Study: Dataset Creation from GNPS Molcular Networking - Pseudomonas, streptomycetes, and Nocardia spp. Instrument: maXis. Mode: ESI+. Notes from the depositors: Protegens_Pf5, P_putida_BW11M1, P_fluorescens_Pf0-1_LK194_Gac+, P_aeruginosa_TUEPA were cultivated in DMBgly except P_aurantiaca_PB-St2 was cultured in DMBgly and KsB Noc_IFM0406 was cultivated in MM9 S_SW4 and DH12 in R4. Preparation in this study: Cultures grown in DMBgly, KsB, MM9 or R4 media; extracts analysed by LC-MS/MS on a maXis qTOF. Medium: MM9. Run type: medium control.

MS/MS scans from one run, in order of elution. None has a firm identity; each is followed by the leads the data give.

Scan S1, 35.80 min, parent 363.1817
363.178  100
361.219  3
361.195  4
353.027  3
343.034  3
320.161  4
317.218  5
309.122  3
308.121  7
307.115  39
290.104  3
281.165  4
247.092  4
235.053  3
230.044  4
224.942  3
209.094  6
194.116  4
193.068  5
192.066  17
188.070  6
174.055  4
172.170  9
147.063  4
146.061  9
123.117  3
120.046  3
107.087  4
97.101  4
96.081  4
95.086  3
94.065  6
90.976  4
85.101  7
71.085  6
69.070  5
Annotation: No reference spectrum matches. No confident formula. Low-mass fragments fit 172.170 C10H22NO+, 123.117 C9H15+, 97.101 C7H13+, 96.081 C6H10N+, 95.086 C7H11+, 94.065 C6H8N+, 85.101 C6H13+, 71.085 C5H11+, 69.070 C5H9+.

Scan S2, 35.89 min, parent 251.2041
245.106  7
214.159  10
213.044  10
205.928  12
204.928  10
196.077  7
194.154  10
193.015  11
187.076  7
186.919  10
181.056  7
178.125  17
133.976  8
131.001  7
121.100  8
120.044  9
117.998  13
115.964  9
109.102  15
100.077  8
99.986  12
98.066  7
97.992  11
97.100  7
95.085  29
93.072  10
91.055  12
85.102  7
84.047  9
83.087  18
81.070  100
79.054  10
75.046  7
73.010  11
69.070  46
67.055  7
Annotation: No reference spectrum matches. No confident formula.

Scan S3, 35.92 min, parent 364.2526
321.167  4
308.121  14
307.115  40
299.152  4
291.124  4
281.198  3
280.085  4
277.097  3
277.024  3
275.076  3
264.074  3
257.068  5
255.127  3
230.042  6
206.153  4
203.056  4
188.917  3
183.084  7
182.082  43 = C9H12NO3+
166.058  3
165.055  48 = C9H9O3+
137.079  4
136.076  100 = C8H10NO+
126.127  4
123.117  9 = C9H15+
123.044  7 = C7H7O2+
119.049  18 = C8H7O+
111.045  3
109.101  4 = C8H13+
95.085  6 = C7H11+
94.065  3
91.054  3
90.976  6
85.101  8 = C6H13+
84.082  4
71.085  3
Annotation: [M+H]+ of C21H33NO4; probably N-Dodecanoyl-Tyrosine, CCCCCCCCCCCC(=O)NC(Cc1ccc(O)cc1)C(=O)O or a near isomer. Class: Carboxylic acids and derivatives.
Ranked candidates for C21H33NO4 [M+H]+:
N-Dodecanoyl-Tyrosine, CCCCCCCCCCCC(=O)NC(Cc1ccc(O)cc1)C(=O)O (0.76)
something else (0.24)
